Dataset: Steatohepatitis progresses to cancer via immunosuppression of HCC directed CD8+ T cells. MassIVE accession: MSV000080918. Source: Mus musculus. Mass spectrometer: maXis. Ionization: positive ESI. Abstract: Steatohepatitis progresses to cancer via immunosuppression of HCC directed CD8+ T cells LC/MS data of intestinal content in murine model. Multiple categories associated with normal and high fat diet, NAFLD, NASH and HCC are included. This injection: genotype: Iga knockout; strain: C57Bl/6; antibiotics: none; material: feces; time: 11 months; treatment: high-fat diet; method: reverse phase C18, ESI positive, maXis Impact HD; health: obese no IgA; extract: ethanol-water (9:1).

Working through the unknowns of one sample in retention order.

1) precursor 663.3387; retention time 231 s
120.083 45
178.092 39
180.103 51 C10H14NO2+
187.152 40
204.079 37
213.123 153 C10H17N2O3+
217.138 45
289.099 36
306.178 44 C14H25N3NaO3+
321.182 67
322.177 37
341.147 37
343.113 63
343.165 999
344.168 143
345.171 68
346.172 44
377.188 37
517.224 42
550.270 43
575.986 43
576.935 38
579.316 37
601.974 36
606.325 45
660.212 36
661.318 40
663.343 175 C34H48N4NaO8+ (precursor)
Result: Likely formula C17H24N2O4 ([2M+Na]+, ion C34H48N4NaO8+). Another ion of the same compound would help confirm this.

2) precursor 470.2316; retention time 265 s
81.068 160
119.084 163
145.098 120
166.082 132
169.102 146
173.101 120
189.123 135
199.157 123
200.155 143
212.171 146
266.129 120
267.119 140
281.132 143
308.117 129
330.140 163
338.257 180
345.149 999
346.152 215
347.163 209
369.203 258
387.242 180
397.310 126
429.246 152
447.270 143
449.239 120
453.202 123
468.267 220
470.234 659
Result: Mass differences fit NH3 to 453.202. By mass alone: 169.102 C13H13+. No confident formula. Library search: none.

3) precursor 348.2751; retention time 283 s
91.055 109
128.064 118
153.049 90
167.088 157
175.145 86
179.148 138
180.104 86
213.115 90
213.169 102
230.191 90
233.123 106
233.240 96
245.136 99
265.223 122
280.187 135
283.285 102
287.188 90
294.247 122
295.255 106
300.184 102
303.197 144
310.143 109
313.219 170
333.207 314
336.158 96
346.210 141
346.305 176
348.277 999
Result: Ion formula probably C18H38NO5+. This scan alone may not settle the call.

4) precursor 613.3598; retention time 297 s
126.089 21
138.088 21
180.066 32
180.103 999 C10H14NO2+
181.107 101
204.087 24
221.107 22
305.188 212
306.192 74
611.344 80
613.361 257 C33H49N4O7+ (precursor)
Result: Ion formula probably C33H49N4O7+.

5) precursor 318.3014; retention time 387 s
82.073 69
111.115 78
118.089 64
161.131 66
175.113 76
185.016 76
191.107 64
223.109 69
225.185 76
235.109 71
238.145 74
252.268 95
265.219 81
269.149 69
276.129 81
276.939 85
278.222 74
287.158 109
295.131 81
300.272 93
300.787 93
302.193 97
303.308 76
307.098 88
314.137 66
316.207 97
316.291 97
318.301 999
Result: Ion formula probably C18H40NO3+.

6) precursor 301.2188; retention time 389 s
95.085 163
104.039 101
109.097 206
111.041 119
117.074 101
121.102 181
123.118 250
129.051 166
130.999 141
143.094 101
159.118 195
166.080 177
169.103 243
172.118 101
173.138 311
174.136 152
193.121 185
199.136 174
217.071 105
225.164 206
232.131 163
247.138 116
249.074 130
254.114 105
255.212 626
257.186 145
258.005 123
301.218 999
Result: Ion formula probably C20H29O2+.

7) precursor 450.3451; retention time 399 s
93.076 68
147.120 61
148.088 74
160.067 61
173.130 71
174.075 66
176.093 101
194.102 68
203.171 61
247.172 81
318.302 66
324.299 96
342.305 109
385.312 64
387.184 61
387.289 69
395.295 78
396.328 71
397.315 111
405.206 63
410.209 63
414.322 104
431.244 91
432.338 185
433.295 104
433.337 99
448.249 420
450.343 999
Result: Mass differences fit 2 H2O to 414.322, C5H8O4 to 318.302. No confident formula. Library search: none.

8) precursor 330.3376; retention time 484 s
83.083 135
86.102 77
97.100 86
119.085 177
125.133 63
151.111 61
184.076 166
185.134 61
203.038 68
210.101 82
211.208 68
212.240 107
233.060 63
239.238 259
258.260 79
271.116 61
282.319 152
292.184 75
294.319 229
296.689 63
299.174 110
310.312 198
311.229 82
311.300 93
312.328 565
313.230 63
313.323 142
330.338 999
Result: Composition C20H44NO2+; not identified further.

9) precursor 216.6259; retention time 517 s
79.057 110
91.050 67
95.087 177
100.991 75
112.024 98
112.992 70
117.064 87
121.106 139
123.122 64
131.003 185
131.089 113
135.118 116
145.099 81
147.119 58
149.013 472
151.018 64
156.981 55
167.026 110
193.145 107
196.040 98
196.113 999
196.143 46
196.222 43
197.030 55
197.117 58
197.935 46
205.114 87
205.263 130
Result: No confident formula. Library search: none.

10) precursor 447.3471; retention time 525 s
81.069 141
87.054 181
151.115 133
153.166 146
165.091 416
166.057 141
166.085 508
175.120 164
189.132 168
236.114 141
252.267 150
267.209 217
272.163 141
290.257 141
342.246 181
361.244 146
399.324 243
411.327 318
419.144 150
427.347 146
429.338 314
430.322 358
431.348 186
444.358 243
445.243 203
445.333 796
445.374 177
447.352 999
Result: Mass differences fit NH3 to 430.322, H2O to 429.338, 2 H2O to 411.327. No confident formula. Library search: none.

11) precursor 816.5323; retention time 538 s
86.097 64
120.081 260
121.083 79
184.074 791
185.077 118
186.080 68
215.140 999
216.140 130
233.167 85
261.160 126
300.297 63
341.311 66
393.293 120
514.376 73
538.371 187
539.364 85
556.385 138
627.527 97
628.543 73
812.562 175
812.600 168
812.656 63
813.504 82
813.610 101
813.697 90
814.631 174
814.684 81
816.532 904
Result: By mass alone: 120.081 C8H10N+, 86.097 C5H12N+. No confident formula. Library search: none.

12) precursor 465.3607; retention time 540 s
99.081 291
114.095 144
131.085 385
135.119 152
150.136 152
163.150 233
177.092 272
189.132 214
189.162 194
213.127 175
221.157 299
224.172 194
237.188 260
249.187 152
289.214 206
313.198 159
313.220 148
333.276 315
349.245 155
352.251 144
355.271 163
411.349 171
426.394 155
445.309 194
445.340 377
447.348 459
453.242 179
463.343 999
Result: Ion formula probably C28H49O5+.

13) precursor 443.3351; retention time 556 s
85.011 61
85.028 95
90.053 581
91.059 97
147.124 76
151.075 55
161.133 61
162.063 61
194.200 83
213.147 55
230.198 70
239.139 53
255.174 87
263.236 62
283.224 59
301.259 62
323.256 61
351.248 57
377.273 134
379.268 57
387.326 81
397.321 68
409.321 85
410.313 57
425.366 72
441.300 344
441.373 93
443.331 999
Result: By mass alone: 161.133 C12H17+, 147.124 C5H15N4O+, 85.028 C4H5O2+. No confident formula. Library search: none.

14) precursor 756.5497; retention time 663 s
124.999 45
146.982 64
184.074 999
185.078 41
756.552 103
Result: Tentative formulas, best first: C40H80NNaO8P+ (90% of fragment height). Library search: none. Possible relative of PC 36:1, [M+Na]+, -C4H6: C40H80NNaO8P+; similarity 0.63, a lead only.

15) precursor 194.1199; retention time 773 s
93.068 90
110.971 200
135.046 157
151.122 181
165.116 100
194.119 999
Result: Ion formula probably C11H16NO2+. This scan alone may not settle the call.
